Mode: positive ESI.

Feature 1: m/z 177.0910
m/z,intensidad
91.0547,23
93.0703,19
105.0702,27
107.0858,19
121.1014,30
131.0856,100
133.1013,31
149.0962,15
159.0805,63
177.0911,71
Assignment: The ion is C11H13O2+. A better scan would help confirm this. Confidence 0.98. Retention 9.1 min.
Annotated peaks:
  91.0547: C7H7+ (loss of C4H6O2)
  93.0703: C7H9+ (loss of C4H4O2)
  105.0702: C8H9+ (loss of C3H4O2)
  107.0858: C8H11+ (loss of C3H2O2)
  121.1014: C9H13+ (loss of C2O2)
  131.0856: C10H11+ (loss of CH2O2)
  133.1013: C10H13+ (loss of CO2)
  149.0962: C10H13O+ (loss of CO)
  159.0805: C11H11O+ (loss of H2O)
  177.0911: C11H13O2+ precursor

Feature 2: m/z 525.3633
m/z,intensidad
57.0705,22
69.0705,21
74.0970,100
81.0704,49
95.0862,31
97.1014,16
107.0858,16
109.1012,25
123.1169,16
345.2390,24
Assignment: Low-mass fragments fit 123.1169 C9H15+, 109.1012 C8H13+, 107.0858 C8H11+, 97.1014 C7H13+, 95.0862 C7H11+, 81.0704 C6H9+, 74.0970 C4H12N+, 69.0705 C5H9+, 57.0705 C4H9+. Retention 8.3 min.

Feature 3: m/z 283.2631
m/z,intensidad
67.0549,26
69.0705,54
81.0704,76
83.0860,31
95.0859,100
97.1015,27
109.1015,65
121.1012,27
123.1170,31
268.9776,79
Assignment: Likely formula C18H34O2 ([M+H]+, ion C18H35O2+). Confidence 0.80. Retention 8.4 min.
Annotated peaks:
  67.0549: C5H7+
  69.0705: C5H9+
  81.0704: C6H9+
  83.0860: C6H11+
  95.0859: C7H11+
  97.1015: C7H13+
  109.1015: C8H13+
  121.1012: C9H13+
  123.1170: C9H15+

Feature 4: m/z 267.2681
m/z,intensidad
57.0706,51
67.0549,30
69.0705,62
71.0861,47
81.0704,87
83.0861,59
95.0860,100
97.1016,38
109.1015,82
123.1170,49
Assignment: The ion is C18H35O+. Class: Fatty Acyls. Confidence 1.00. Retention 8.0 min.
Annotated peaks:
  57.0706: C4H9+
  67.0549: C5H7+
  69.0705: C5H9+
  71.0861: C5H11+
  81.0704: C6H9+
  83.0861: C6H11+
  95.0860: C7H11+
  97.1016: C7H13+
  109.1015: C8H13+
  123.1170: C9H15+

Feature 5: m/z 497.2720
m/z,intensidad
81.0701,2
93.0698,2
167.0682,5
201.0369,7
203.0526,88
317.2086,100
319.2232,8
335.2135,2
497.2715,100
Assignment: Likely formula C24H42O9 ([M+Na]+, ion C24H42NaO9+). Retention 8.2 min.

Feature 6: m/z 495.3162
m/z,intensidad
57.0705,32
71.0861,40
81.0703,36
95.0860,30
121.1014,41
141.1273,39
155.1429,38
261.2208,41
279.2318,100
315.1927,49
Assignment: Low-mass fragments fit 141.1273 C9H17O+, 121.1014 C9H13+, 95.0860 C7H11+, 81.0703 C6H9+, 71.0861 C5H11+. Retention 8.2 min.

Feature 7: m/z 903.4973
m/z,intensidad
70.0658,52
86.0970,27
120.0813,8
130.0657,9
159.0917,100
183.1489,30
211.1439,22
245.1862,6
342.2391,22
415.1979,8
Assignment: Low-mass fragments fit 159.0917 C10H11N2+, 130.0657 C9H8N+, 120.0813 C8H10N+, 86.0970 C5H12N+, 70.0658 C4H8N+. Retention 8.2 min.

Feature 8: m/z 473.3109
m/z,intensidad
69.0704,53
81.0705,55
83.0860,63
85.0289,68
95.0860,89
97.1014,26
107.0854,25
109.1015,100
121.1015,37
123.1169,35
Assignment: Tentative composition C25H45O8+. Confidence 0.57. Retention 8.6 min.
Annotated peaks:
  69.0704: C5H9+
  81.0705: C6H9+
  83.0860: C6H11+
  85.0289: C4H5O2+
  95.0860: C7H11+
  97.1014: C7H13+
  107.0854: C8H11+
  109.1015: C8H13+
  121.1015: C9H13+
  123.1169: C9H15+

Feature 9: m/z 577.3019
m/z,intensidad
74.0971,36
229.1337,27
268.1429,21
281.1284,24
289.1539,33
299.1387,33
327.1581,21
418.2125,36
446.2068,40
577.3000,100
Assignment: Possibly a dimer of the ion at 289.1539. Retention 8.3 min.

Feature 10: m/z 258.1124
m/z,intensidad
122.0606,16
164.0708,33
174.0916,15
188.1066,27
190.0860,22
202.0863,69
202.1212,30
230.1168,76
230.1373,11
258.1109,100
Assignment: Low-mass fragments fit 122.0606 C7H8NO+. Retention 8.3 min.

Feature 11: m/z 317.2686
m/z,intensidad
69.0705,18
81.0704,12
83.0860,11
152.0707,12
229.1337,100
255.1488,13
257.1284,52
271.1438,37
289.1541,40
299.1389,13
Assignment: Tentative composition C18H37O4+. Much of the strong signal is not assigned to this ion. Retention 8.8 min.

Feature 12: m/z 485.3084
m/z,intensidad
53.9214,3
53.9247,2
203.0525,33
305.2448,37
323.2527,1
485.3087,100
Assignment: Likely formula C24H46O8 ([M+Na]+, ion C24H46NaO8+). Retention 8.1 min.

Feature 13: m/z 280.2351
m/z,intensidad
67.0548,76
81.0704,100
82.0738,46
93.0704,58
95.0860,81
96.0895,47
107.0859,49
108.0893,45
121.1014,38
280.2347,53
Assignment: The ion is C18H31O2+. The selected precursor is its M+1 isotope peak. Confidence 0.98. Retention 8.7 min.

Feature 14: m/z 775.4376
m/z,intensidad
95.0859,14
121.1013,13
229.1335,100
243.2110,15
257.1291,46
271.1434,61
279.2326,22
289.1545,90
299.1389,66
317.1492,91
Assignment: Low-mass fragments fit 121.1013 C9H13+, 95.0859 C7H11+. Retention 8.5 min.

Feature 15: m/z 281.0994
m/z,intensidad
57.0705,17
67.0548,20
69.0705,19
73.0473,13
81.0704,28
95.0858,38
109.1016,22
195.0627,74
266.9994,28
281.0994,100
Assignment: Tentative composition C12H18NaO6+. Confidence 0.53. Retention 8.1 min.
Annotated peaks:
  57.0705: C4H9+
  67.0548: C5H7+
  69.0705: C5H9+
  81.0704: C6H9+
  95.0858: C7H11+
  109.1016: C8H13+
  195.0627: C8H12NaO4+ (loss of C4H6O2)
  281.0994: C12H18NaO6+ precursor

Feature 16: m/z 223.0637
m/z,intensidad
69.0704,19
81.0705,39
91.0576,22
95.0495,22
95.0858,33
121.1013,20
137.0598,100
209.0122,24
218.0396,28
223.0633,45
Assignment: Low-mass fragments fit 95.0858 C7H11+, 95.0495 C6H7O+, 81.0705 C6H9+, 69.0704 C5H9+. Retention 8.8 min.

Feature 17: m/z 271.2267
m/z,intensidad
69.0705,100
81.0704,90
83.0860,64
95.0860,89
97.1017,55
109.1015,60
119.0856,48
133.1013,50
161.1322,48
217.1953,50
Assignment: The ion is C16H31O3+. Class: Fatty Acyls. Confidence 1.00. Retention 8.1 min.
Annotated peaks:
  69.0705: C5H9+
  81.0704: C6H9+
  83.0860: C6H11+
  95.0860: C7H11+
  97.1017: C7H13+
  109.1015: C8H13+
  119.0856: C9H11+
  133.1013: C10H13+
  217.1953: C16H25+ (loss of 3 H2O)

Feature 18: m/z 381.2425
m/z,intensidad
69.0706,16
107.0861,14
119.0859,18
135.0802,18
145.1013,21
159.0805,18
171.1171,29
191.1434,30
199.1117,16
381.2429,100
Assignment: Tentative composition C25H33O3+. Confidence 0.56. Retention 8.7 min.
Annotated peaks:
  69.0706: C5H9+
  107.0861: C8H11+
  119.0859: C9H11+
  135.0802: C9H11O+
  145.1013: C11H13+
  159.0805: C11H11O+
  171.1171: C13H15+
  191.1434: C13H19O+
  199.1117: C14H15O+
  381.2429: C25H33O3+ precursor

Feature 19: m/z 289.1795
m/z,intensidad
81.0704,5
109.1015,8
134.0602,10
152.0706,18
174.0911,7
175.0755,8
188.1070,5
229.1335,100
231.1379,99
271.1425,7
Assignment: The ion is C18H25O3+. A better scan would help confirm this. Retention 8.5 min.

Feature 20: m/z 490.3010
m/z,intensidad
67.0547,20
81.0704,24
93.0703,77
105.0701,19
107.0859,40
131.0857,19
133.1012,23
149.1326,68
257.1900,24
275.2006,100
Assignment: Formula candidates: C24H44NO9+ 0.74. If C24H44NO9+: fragments: 257.1900 C18H25O+, 149.1326 C11H17+, 133.1012 C10H13+, 131.0857 C10H11+, 107.0859 C8H11+, 105.0701 C8H9+, 93.0703 C7H9+, 81.0704 C6H9+, 67.0547 C5H7+. Retention 8.2 min.

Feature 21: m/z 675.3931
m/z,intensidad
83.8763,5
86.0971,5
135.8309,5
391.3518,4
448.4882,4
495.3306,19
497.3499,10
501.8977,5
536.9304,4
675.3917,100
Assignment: Precursor loses C6H12O6 to 495.3306. Low-mass fragments fit 86.0971 C5H12N+. Retention 9.2 min.

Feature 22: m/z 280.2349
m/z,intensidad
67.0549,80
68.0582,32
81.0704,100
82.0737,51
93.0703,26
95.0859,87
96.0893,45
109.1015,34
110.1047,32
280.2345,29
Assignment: The ion is C18H31O2+. Class: Fatty Acyls. The selected precursor is its M+1 isotope peak. Confidence 0.98. Retention 8.2 min.

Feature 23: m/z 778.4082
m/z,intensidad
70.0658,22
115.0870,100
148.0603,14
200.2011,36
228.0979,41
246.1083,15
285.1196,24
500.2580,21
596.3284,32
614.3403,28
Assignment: Low-mass fragments fit 115.0870 C5H11N2O+. Retention 9.1 min.

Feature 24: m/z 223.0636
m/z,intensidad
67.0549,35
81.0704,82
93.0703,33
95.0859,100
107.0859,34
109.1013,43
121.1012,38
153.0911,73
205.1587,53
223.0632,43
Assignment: Low-mass fragments fit 107.0859 C8H11+, 95.0859 C7H11+, 93.0703 C7H9+, 81.0704 C6H9+. Retention 8.2 min.

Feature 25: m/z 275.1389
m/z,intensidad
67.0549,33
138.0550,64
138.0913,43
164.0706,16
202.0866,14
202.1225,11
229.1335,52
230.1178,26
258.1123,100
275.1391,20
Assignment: Likely formula C15H18N2O3 ([M+H]+, ion C15H19N2O3+). Confidence 0.80. Retention 8.3 min.
Annotated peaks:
  67.0549: C5H7+
  138.0550: C7H8NO2+
  138.0913: C8H12NO+
  164.0706: C9H10NO2+
  202.0866: C12H12NO2+ (loss of C3H7NO)
  202.1225: C13H16NO+ (loss of C2H3NO2)
  229.1335: C14H17N2O+ (loss of CH2O2)
  230.1178: C14H16NO2+ (loss of CH3NO)
  258.1123: C15H16NO3+ (loss of NH3)
  275.1391: C15H19N2O3+ precursor

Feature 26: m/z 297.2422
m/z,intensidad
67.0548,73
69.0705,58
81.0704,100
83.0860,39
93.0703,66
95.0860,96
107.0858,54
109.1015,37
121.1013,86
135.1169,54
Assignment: A weak lead: FA 18:1;O2, C18H34O4, [M+H-H2O]+. Confidence 0.54. Retention 8.4 min.
Annotated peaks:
  67.0548: C5H7+
  69.0705: C5H9+
  81.0704: C6H9+
  83.0860: C6H11+
  93.0703: C7H9+
  95.0860: C7H11+
  107.0858: C8H11+
  109.1015: C8H13+
  121.1013: C9H13+
  135.1169: C10H15+

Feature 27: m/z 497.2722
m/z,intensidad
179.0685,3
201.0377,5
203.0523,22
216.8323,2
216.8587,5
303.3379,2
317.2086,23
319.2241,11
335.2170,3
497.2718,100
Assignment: Likely formula C24H42O9 ([M+Na]+, ion C24H42NaO9+). Retention 8.6 min.

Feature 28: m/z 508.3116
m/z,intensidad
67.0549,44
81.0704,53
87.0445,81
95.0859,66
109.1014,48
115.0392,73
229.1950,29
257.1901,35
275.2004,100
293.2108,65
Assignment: Likely formula C24H42O10 ([M+NH4]+, ion C24H46NO10+). Another ion of the same compound would help confirm this. Confidence 0.87. Retention 8.0 min.
Annotated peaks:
  67.0549: C5H7+
  81.0704: C6H9+
  87.0445: C4H7O2+
  95.0859: C7H11+
  109.1014: C8H13+
  115.0392: C5H7O3+
  229.1950: C17H25+
  257.1901: C18H25O+
  275.2004: C18H27O2+

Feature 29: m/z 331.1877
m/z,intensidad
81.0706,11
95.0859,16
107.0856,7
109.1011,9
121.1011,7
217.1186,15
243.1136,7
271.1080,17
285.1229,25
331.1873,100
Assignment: The ion is C18H28NaO4+. Another ion of the same compound would help confirm this. Confidence 0.95. Retention 8.7 min.
Annotated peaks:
  81.0706: C6H9+
  95.0859: C7H11+
  107.0856: C8H11+
  109.1011: C8H13+
  121.1011: C9H13+
  331.1873: C18H28NaO4+ precursor

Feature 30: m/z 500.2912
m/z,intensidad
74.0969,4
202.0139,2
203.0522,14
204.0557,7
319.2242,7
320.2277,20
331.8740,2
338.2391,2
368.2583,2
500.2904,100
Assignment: The ion is C24H44NaO9+. The selected precursor is its M+1 isotope peak. Retention 8.3 min.

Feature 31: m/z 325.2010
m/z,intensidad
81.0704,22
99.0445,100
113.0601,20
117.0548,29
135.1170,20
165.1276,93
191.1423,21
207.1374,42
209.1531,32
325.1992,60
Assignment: Low-mass fragments fit 165.1276 C11H17O+, 135.1170 C10H15+, 117.0548 C5H9O3+, 113.0601 C6H9O2+, 99.0445 C5H7O2+, 81.0704 C6H9+. Retention 8.4 min.

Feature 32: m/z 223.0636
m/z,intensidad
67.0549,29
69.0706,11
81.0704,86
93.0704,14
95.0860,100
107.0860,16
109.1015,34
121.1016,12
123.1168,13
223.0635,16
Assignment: Low-mass fragments fit 107.0860 C8H11+, 95.0860 C7H11+, 93.0704 C7H9+, 81.0704 C6H9+. Retention 9.2 min.

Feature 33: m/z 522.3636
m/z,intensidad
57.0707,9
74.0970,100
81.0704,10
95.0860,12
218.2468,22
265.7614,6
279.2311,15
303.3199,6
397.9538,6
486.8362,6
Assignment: Low-mass fragments fit 95.0860 C7H11+, 81.0704 C6H9+, 74.0970 C4H12N+. Formula candidates: C26H52NO9+ 0.48. Retention 8.5 min.

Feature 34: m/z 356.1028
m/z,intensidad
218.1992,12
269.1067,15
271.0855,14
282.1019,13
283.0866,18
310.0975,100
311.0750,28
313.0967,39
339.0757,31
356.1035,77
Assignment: Tentative composition C21H14N3O3+. Retention 9.0 min.

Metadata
Species: Chlorogloeopsis fritschii PCC 6912
Instrument: Q Exactive HF
Sample: extract: solid phase extraction; setting: shaking flask culture; material: culture supernatant
Data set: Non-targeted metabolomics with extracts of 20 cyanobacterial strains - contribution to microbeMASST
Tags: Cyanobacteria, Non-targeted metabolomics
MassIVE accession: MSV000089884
